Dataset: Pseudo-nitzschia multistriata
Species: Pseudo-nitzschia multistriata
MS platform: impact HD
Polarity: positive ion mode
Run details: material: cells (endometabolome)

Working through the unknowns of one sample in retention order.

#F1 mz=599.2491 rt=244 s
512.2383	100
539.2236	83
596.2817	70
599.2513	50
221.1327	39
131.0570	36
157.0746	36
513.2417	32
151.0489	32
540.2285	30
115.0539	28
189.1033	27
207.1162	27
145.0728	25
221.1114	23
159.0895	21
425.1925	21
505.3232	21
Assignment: By mass alone: 115.0539 C9H7+.

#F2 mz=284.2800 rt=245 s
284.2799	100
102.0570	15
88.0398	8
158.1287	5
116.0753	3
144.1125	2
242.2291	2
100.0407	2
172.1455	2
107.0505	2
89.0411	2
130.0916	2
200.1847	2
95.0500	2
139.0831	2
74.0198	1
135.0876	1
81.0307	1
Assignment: No confident match or formula.

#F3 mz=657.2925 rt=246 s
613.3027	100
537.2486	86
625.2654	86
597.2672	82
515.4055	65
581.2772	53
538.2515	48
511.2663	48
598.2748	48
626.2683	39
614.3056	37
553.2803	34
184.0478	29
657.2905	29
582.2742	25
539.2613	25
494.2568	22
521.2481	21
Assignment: Tentative composition C36H41N4O8+. Another ion of the same compound would help confirm this. Confidence 0.56.
Peak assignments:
- 494.2568 C32H34N2O3+•
- 511.2663 C28H37N3O6+•
- 539.2613 C29H37N3O7+•
- 582.2742 C35H38N2O6+•
- 613.3027 C35H41N4O6+ (loss of CO2)
- 625.2654 C35H37N4O7+ (loss of CH4O)
- 657.2905 C36H41N4O8+ precursor

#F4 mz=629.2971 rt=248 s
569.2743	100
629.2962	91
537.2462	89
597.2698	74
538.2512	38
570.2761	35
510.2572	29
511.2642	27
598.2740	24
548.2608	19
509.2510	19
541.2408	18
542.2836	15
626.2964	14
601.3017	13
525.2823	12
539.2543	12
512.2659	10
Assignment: Losses from the precursor: CO to 601.3017, CH4O to 597.2698, C2H4O2 to 569.2743.

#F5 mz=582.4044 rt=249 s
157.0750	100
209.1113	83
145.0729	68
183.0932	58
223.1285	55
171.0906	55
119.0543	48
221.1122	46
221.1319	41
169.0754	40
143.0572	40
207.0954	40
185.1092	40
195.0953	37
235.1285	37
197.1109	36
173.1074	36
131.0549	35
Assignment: By mass alone: 173.1074 C11H13N2+.

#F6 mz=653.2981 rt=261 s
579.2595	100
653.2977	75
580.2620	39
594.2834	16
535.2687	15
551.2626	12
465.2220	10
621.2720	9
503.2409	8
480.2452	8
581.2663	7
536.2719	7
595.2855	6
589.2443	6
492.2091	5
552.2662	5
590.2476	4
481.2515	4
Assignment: Likely formula C37H40N4O7 ([M+H]+, ion C37H41N4O7+). Confidence 0.77.
Peak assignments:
- 465.2220 C35H29O+ (loss of C2H12N4O6)
- 551.2626 C30H37N3O7+•
- 579.2595 C34H35N4O5+ (loss of C3H6O2)
- 589.2443 C35H33N4O5+ (loss of C2H8O2)
- 621.2720 C36H37N4O6+ (loss of CH4O)
- 653.2977 C37H41N4O7+ precursor
Candidates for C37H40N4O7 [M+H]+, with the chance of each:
- C=Cc1c2[nH]c(c1C)C=C1N=C(C(=C(O)C(=O)OC)C3=NC(=CC4=NC(=C2)C(C)=C4CC)C(C)=C3C(=O)OC)C(CCC(=O)OC)C1C 0.13
- none of these 0.87

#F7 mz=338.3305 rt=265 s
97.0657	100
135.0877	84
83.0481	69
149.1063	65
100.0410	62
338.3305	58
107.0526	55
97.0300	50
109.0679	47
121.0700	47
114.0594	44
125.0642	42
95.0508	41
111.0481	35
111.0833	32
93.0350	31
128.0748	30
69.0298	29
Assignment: Not annotated.

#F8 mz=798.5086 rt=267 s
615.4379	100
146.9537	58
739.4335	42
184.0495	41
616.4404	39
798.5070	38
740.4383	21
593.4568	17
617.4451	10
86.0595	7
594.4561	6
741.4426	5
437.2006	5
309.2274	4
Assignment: Losses from the precursor: C3H9N to 739.4335. By mass alone: 86.0595 C4H8NO+.

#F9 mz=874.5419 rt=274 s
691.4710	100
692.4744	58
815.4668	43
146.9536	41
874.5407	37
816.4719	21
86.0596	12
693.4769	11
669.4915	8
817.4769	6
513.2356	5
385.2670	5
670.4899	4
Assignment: Losses from the precursor: C3H9N to 815.4668. By mass alone: 86.0596 C4H8NO+.

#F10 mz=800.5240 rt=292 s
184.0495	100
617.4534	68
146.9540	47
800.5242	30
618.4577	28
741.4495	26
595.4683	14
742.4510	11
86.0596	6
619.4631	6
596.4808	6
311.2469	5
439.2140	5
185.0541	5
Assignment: Tentative composition C44H76NNaO8P+. Likely class: Glycerophospholipids. Confidence 0.71.
Peak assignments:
- 86.0596 C4H8NO+
- 800.5242 C44H76NNaO8P+ precursor

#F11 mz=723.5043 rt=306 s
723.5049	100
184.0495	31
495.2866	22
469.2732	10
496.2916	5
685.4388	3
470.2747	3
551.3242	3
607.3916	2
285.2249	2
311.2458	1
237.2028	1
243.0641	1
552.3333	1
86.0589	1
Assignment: Tentative composition C39H72NaO10+. This scan alone may not settle the call.

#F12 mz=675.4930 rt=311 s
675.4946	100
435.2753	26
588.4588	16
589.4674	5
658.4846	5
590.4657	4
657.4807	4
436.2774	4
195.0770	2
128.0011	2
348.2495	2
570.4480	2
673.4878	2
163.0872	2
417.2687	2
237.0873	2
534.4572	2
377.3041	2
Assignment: [M+Na]+ of C37H68N2O7; a weak lead is CC(C)CCCCCCCC=CCCC(=O)OC(CCCCCCCCCCCC(C)C)CC(=O)NCC(=O)NC(CO)C(=O)O or something close to it. Confidence 0.51.
Peak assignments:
- 163.0872 C9H11N2O+
- 195.0770 C9H11N2O3+
- 237.0873 C11H13N2O4+
- 377.3041 C24H41O3+
- 435.2753 C25H39O6+
- 570.4480 C34H61NNaO4+ (loss of C3H7NO3)
- 588.4588 C34H63NNaO5+ (loss of C3H5NO2)
- 657.4807 C37H66N2NaO6+ (loss of H2O)
Candidates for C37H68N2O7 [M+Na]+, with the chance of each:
- CC(C)CCCCCCCC=CCCC(=O)OC(CCCCCCCCCCCC(C)C)CC(=O)NCC(=O)NC(CO)C(=O)O 0.38
- CCCCCC=CCCCCCCCC(=O)OC(CCCCCCCC)CCCCCCCC(=O)NCC(=O)NC(CO)C(=O)O 0.13
- CCCCCC=CCCCCCCCC(=O)OC(CCCCCCC)CCCCCCCCC(=O)NCC(=O)NC(CO)C(=O)O (in silico) 0.03
- none of these 0.46

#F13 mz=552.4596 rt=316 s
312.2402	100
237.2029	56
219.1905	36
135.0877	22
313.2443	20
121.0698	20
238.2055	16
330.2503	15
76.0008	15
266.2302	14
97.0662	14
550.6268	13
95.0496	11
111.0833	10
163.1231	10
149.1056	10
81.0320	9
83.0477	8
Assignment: By mass alone: 163.1231 C10H15N2+, 95.0496 C6H7O+.

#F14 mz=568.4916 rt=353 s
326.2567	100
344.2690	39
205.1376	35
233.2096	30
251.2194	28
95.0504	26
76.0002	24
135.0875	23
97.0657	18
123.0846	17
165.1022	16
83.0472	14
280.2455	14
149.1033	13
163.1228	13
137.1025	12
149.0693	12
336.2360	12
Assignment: By mass alone: 165.1022 C9H13N2O+, 163.1228 C10H15N2+.

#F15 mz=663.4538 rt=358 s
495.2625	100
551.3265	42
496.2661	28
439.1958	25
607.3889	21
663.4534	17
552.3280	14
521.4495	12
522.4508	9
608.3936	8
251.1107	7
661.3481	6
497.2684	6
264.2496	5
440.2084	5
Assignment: The ion is C42H64O4P+. This scan alone may not settle the call.
